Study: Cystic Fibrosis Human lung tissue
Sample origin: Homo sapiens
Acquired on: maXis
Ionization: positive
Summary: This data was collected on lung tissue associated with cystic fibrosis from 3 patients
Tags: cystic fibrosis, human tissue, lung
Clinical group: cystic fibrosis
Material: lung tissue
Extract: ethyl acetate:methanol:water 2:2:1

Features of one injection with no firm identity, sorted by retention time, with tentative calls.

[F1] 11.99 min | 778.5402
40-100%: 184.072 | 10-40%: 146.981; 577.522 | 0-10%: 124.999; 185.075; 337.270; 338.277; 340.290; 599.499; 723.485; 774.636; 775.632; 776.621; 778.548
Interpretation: Tentatively the lipid PC 36:6 (C44H76NO8P, [M+H]+). This scan alone may not settle the call. (p = 0.66).
Assigned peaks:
m/z 599.499 C39H67O4+

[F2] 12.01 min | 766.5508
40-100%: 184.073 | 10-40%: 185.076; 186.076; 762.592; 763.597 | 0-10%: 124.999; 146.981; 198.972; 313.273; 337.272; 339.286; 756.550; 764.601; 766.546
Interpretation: Ion formula probably C40H81NO10P+. This scan alone may not settle the call. (p = 0.62).
Assigned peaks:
m/z 313.273 C19H37O3+

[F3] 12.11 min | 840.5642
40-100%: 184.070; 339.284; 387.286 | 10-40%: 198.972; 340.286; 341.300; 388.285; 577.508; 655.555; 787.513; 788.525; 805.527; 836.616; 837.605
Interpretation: Ion formula probably C46H83NO10P+. This scan alone may not settle the call.

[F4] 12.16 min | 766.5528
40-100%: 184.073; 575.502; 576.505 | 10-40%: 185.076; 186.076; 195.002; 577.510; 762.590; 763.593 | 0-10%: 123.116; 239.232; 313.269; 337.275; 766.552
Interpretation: Ion formula probably C40H81NO10P+. Likely class: Glycerophospholipids. This scan alone may not settle the call. (p = 0.73).
Assigned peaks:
m/z 575.502 C37H67O4+
m/z 766.552 precursor

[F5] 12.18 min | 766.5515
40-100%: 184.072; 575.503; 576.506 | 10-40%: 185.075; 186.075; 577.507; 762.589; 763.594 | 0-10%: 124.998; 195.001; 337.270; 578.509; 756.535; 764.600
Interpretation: Ion formula probably C40H79NO10P+. The selected precursor is its M+2 isotope peak. (p = 0.58)

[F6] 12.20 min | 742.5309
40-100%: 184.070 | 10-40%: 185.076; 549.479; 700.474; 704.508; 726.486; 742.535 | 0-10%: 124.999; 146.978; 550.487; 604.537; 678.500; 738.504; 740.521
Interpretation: Ion formula probably C41H77NO8P+. This scan alone may not settle the call.

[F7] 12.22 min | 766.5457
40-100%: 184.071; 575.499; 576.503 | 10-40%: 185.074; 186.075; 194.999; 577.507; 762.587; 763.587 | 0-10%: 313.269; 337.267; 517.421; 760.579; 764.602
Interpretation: Ion formula probably C40H79NO10P+. The selected precursor is its M+2 isotope peak. (p = 0.75)

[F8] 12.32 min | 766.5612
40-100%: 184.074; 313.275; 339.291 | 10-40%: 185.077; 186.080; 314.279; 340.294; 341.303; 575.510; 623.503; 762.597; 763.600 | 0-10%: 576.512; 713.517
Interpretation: Ion formula probably C40H81NO10P+. Likely class: Glycerophospholipids. (p = 0.77).
Assigned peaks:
m/z 341.303 C21H41O3+

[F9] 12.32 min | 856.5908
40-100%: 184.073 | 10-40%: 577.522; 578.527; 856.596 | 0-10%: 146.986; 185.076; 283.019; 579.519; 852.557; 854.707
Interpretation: Ion formula probably C50H83NO8P+. (p = 0.68).
Assigned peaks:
m/z 577.522 C37H69O4+

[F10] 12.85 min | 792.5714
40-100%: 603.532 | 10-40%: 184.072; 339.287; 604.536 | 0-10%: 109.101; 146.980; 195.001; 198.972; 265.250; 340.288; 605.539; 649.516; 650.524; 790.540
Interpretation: Composition C42H83NO10P+; not identified further. Likely class: Glycerophospholipids. This scan alone may not settle the call. (p = 0.90).
Assigned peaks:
m/z 265.250 C18H33O+
m/z 339.287 C21H39O3+
m/z 603.532 C39H71O4+
m/z 649.516 C36H74O7P+

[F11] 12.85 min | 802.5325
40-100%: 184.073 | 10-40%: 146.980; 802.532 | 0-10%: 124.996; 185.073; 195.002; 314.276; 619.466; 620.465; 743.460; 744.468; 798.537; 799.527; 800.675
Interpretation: Ion formula probably C44H78NNaO8P+. Likely class: Glycerophospholipids. This scan alone may not settle the call. (p = 0.89).
Assigned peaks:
m/z 195.002 C3H9NaO6P+
m/z 802.532 precursor

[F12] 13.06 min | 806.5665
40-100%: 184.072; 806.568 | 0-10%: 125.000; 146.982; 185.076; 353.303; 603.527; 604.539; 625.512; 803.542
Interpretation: Ion C46H81NO8P+, likely [M+H]+ of C46H80NO8P; structure open. Likely class: Glycerophospholipids. (p = 0.90)

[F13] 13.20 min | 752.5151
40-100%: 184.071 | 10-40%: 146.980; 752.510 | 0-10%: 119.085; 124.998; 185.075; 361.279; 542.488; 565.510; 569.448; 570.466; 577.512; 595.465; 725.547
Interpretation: Tentatively the lipid PC 34:5 (C42H74NO8P, [M+H]+). This scan alone may not settle the call. (p = 0.60)

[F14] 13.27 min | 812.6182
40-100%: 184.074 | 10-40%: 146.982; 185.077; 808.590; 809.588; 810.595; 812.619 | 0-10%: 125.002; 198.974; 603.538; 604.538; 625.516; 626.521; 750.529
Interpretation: Ion C46H87NO8P+, likely [M+H]+ of C46H86NO8P; structure open.

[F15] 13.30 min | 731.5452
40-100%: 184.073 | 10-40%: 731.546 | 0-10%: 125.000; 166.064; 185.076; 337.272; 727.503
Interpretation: Ion formula probably C40H77NO8P+. The selected precursor is its M+1 isotope peak. (p = 0.58)
